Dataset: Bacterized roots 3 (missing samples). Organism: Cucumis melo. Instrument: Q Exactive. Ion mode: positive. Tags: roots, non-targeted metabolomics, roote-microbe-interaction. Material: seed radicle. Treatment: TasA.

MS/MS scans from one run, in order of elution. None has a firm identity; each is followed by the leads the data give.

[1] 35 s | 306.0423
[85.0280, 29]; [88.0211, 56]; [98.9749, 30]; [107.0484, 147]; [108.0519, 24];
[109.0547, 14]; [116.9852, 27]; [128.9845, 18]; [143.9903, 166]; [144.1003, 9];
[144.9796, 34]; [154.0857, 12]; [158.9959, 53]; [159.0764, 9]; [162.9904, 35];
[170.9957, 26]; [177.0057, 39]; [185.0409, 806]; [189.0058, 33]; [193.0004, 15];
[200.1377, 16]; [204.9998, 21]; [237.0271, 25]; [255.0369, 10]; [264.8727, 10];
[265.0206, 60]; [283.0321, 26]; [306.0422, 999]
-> [M+Na]+ of C9H17NO5S2, probably CN(C)C(=S)SC1OC(CO)C(O)C(O)C1O.
Ranked candidates for C9H17NO5S2 [M+Na]+: CN(C)C(=S)SC1OC(CO)C(O)C(O)C1O 0.71; not listed 0.29

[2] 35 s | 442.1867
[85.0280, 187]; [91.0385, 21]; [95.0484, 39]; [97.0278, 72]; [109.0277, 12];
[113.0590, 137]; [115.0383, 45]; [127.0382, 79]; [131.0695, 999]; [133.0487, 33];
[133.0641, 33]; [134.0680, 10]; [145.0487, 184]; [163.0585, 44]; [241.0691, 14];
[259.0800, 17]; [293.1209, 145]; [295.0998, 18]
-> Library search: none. Tentative formulas, best first: C21H32NO7S+ (score 0.84, explains 98%). Fragments with one fitting formula: 145.0487 C6H9O4+, 131.0695 C6H11O3+, 127.0382 C6H7O3+, 113.0590 C6H9O2+, 97.0278 C5H5O2+, 85.0280 C4H5O2+.

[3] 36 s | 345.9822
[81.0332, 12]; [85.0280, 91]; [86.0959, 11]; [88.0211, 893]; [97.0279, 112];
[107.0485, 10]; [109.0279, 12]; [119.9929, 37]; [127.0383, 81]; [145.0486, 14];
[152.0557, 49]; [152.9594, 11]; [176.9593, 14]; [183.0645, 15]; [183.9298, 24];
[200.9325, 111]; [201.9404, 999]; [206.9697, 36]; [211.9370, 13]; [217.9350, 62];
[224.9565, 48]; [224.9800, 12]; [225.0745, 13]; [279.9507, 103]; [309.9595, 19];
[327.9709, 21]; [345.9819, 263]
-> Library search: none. Tentative formulas, best first: C9H9NNaO10S+ (score 0.15, explains 81%). Fragments with one fitting formula: 127.0383 C6H7O3+, 97.0279 C5H5O2+, 85.0280 C4H5O2+.

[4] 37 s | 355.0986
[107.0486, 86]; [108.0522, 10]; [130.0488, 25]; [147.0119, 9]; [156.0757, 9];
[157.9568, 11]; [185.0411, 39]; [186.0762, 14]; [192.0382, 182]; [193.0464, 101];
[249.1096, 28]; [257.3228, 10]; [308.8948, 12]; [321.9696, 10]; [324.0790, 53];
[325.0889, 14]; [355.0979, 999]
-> Tentatively Leonuriside A, COc1cc(O)cc(OC)c1OC1OC(CO)C(O)C(O)C1O or a related isomer (C14H20O9, [M+Na]+). Class: Organooxygen compounds.
Ranked candidates for C14H20O9 [M+Na]+: Leonuriside A, COc1cc(O)cc(OC)c1OC1OC(CO)C(O)C(O)C1O 0.32; Koaburaside, COc1cc(OC2OC(CO)C(O)C(O)C2O)cc(OC)c1O 0.16; not listed 0.52

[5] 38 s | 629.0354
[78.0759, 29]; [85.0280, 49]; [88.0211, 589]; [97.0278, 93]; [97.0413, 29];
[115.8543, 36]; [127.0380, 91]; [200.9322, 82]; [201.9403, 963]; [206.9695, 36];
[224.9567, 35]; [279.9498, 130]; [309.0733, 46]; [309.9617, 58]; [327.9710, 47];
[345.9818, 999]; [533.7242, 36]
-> Likely inorganic or metal-containing ion.

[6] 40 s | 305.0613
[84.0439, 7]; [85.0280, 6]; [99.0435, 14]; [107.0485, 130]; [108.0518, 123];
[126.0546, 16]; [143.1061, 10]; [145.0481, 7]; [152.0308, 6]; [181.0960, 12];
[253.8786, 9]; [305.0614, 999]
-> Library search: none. No confident formula. Fragments with one fitting formula: 107.0485 C7H7O+, 99.0435 C5H7O2+, 84.0439 C4H6NO+.

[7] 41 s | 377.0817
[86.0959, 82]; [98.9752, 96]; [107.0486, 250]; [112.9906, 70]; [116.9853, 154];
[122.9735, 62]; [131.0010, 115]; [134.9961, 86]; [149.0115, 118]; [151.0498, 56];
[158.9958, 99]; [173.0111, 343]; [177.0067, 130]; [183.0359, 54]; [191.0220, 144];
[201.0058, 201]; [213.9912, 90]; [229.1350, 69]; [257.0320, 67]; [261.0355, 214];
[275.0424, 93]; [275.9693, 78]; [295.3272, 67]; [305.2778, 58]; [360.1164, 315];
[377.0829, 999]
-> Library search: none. No confident formula. Fragments with one fitting formula: 107.0486 C7H7O+, 86.0959 C5H12N+. Often a marker: 86.0959 (leucine or isoleucine immonium); isomers are possible.

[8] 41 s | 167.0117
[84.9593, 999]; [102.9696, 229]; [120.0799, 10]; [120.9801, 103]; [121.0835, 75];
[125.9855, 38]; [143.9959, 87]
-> Likely inorganic or metal-containing ion.
